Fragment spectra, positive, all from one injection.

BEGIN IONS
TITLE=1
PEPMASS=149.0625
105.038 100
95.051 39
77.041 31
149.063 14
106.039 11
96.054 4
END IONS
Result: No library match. Ranked ion formulas (unconfirmed): C6H13O2S+ 0.45. By mass alone: 95.051 C6H7O+. Retention 305 s.

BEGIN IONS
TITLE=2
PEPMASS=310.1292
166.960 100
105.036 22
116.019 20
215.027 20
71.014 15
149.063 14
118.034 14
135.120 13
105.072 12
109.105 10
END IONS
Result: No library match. Formula: undetermined. By mass alone: 71.014 C3H3O2+. Retention 304 s.

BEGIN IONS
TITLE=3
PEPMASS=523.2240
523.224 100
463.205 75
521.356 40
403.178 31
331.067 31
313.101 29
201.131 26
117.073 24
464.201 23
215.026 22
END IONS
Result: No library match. Formula: undetermined. Neutral losses: C2H4O2 to 463.205. Retention 303 s.

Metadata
Organism: Homo sapiens
MS platform: maXis
Preparation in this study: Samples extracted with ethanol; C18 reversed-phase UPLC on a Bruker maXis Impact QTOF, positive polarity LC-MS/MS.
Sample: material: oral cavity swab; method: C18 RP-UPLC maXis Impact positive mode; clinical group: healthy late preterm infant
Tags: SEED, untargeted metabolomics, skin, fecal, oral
